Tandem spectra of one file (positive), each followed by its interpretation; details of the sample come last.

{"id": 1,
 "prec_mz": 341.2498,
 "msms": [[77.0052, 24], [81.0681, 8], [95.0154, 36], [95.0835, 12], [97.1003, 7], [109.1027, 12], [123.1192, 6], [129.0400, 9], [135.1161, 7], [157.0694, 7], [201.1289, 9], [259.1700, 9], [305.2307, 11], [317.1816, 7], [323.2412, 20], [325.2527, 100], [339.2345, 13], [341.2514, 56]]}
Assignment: Best ion formula, uncertain: C20H37O2S+. A better scan would help confirm this. Retention 291 s.

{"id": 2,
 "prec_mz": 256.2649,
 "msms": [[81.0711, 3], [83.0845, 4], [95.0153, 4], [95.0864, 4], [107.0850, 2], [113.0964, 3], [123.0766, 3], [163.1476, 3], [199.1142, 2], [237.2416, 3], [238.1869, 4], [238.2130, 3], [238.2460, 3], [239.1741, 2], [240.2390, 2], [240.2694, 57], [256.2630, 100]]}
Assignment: Best ion formula, uncertain: C16H34NO+. A better scan would help confirm this. Retention 292 s.

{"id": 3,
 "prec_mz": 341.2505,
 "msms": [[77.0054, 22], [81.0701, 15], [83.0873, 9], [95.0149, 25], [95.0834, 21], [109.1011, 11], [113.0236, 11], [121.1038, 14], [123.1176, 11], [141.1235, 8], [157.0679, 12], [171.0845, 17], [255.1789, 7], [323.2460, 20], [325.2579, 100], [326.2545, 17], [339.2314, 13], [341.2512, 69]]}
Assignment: Best ion formula, uncertain: C20H37O2S+. A better scan would help confirm this. Retention 293 s.

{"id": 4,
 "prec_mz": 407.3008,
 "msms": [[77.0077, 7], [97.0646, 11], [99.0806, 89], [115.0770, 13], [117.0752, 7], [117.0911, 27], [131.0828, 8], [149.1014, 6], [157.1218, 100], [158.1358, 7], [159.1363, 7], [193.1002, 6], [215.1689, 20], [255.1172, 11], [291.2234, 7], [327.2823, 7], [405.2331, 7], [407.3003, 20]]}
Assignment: Main product ions: 157.1218 C9H17O2+, 99.0806 C6H11O+. Best ion formula, uncertain: C21H43O7+. (p = 0.83). Retention 295 s.
Candidates, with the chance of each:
PPG (7), CC(O)COC(C)COC(C)COC(C)COC(C)COC(C)COC(C)CO as [M+H-H2O]+: 21%
C=CCOCC(C)OCC(C)OCC(C)OCC(C)OCC(C)OCC(C)O as [M+H]+: 10%
none of these: 69%

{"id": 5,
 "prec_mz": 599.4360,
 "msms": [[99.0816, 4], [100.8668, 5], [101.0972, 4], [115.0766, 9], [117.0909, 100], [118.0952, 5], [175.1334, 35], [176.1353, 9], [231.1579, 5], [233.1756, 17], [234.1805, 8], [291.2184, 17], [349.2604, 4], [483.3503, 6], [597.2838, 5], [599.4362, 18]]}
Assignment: [M+H]+ of C30H62O11; probably PPG (10), CC(O)COC(C)COC(C)COC(C)COC(C)COC(C)COC(C)COC(C)COC(C)COC(C)CO or a near isomer. A better scan would help confirm this. (p = 0.70). Retention 295 s.
Candidates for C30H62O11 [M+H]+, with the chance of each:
PPG (10), CC(O)COC(C)COC(C)COC(C)COC(C)COC(C)COC(C)COC(C)COC(C)COC(C)CO: 47%
CC(O)COC(C)COC(C)COC(C)COC(C)COCC(C)OCC(C)OCC(C)OCC(C)OCC(C)O: 17%
none of these: 36%

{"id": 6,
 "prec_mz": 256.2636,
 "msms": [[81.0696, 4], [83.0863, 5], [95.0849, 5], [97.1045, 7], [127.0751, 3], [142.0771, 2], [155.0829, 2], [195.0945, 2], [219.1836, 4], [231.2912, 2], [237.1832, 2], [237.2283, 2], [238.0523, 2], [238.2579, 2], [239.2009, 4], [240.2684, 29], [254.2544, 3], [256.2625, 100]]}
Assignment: Main product ions: 95.0849 C7H11+, 83.0863 C6H11+. Best ion formula, uncertain: C16H34NO+. Retention 295 s.

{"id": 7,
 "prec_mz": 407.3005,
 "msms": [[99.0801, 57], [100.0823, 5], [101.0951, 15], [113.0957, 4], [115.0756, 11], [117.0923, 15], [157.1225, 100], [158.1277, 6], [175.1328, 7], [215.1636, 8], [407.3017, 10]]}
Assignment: Main product ions: 215.1636 C12H23O3+, 175.1328 C9H19O3+, 157.1225 C9H17O2+, 115.0756 C6H11O2+, 101.0951 C6H13O+, 99.0801 C6H11O+. Likely formula C21H42O7 ([M+H]+, ion C21H43O7+). Likely class: Organooxygen compounds. (p = 0.87). Retention 296 s.
Candidates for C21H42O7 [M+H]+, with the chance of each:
C=CCOCC(C)OCC(C)OCC(C)OCC(C)OCC(C)OCC(C)O: 45%
none of these: 55%

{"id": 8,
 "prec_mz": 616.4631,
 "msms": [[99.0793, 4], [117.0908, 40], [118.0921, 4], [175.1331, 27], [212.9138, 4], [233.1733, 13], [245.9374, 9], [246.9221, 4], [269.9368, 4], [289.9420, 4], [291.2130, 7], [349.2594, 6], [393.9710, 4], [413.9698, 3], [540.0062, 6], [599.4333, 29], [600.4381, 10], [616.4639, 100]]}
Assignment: Mass differences fit NH3 to 599.4333. Fragments: 599.4333 C30H63O11+, 175.1331 C9H19O3+, 117.0908 C6H13O2+. [M+NH4]+ of C30H62O11, probably PPG (10), CC(O)COC(C)COC(C)COC(C)COC(C)COC(C)COC(C)COC(C)COC(C)COC(C)CO. (p = 0.81). Retention 297 s.
Candidates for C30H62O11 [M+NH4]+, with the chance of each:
PPG (10), CC(O)COC(C)COC(C)COC(C)COC(C)COC(C)COC(C)COC(C)COC(C)COC(C)CO: 81%
CC(O)COC(C)COC(C)COC(C)COC(C)COCC(C)OCC(C)OCC(C)OCC(C)OCC(C)O: 3%
none of these: 16%

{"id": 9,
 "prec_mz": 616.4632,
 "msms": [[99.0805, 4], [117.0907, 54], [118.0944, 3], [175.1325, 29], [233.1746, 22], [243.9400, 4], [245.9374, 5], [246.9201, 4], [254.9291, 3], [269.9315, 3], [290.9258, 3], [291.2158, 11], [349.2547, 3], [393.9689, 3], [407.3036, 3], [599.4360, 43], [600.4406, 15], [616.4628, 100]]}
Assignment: Mass differences fit NH3 to 599.4360. [M+NH4]+ of C30H62O11, probably PPG (10), CC(O)COC(C)COC(C)COC(C)COC(C)COC(C)COC(C)COC(C)COC(C)COC(C)CO. (p = 0.81). Retention 298 s.
Candidates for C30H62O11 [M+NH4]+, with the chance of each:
PPG (10), CC(O)COC(C)COC(C)COC(C)COC(C)COC(C)COC(C)COC(C)COC(C)COC(C)CO: 81%
CC(O)COC(C)COC(C)COC(C)COC(C)COCC(C)OCC(C)OCC(C)OCC(C)OCC(C)O: 3%
none of these: 16%

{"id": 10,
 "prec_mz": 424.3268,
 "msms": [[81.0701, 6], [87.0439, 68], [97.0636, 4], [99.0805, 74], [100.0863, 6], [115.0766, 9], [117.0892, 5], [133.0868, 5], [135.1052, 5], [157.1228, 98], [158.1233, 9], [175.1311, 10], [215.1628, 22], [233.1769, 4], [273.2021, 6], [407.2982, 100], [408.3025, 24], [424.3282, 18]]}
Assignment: Mass differences fit NH3 to 407.2982. Likely formula C21H42O7 ([M+NH4]+, ion C21H46NO7+). (p = 0.90). Retention 298 s.
Candidates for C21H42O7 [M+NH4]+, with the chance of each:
C=CCOCC(C)OCC(C)OCC(C)OCC(C)OCC(C)OCC(C)O: 48%
1,5,9,13,17,21,25-heptaoxacyclooctacosane, C1COCCCOCCCOCCCOCCCOCCCOCCCOC1: 3%
none of these: 49%

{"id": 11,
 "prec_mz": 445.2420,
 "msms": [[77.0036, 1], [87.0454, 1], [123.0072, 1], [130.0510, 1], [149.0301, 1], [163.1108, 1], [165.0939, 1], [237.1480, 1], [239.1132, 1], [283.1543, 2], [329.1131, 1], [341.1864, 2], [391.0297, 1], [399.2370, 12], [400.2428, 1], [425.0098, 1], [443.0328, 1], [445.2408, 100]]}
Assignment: Mass differences fit CH2O2 to 399.2370. Likely formula C20H38O9 ([M+Na]+, ion C20H38NaO9+). A better scan would help confirm this. (p = 0.75). Retention 298 s.
Candidates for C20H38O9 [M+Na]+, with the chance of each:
CCCCCCCC(=O)OCCOCCOCCOCCOCCOCC(=O)O: 26%
CCCCC(CC)C(=O)OCCOCCOCCOCCOCCOCC(=O)O: 17%
none of these: 57%

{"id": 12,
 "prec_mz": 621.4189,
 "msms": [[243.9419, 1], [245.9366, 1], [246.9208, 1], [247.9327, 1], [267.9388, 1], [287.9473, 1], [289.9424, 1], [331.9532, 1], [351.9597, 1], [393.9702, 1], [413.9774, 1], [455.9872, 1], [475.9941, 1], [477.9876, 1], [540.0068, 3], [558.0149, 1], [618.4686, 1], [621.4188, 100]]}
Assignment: Best ion formula, uncertain: C30H62NaO11+. Another ion of the same compound would help confirm this. Retention 298 s.

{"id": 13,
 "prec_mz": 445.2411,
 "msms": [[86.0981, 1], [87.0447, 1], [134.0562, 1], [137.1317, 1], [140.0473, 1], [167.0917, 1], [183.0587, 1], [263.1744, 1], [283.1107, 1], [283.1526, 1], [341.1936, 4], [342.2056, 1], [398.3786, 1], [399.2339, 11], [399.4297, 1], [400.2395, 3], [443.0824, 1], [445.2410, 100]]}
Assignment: Mass differences fit CH2O2 to 399.2339. Best ion formula, uncertain: C20H38NaO9+. A better scan would help confirm this. (p = 0.72). Retention 299 s.

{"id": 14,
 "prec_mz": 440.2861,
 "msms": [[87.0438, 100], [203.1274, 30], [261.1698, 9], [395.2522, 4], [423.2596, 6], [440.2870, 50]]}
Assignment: [M+NH4]+ of C20H38O9, probably CCCCCCCC(=O)OCCOCCOCCOCCOCCOCC(=O)O. A better scan would help confirm this. (p = 0.72). Retention 299 s.
Candidates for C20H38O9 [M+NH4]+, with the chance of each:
CCCCCCCC(=O)OCCOCCOCCOCCOCCOCC(=O)O: 72%
none of these: 28%

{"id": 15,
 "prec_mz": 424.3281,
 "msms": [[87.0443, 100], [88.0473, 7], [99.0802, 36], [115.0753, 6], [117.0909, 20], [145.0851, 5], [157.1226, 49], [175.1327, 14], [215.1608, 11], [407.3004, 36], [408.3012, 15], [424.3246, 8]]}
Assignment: Mass differences fit NH3 to 407.3004. Best ion formula, uncertain: C21H46NO7+. Another ion of the same compound would help confirm this. (p = 0.50). Retention 299 s.

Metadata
Acquired on: maXis
Study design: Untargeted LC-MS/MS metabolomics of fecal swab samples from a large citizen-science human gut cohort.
Run type: blank
Project: AmericanGut3K dataset
Repository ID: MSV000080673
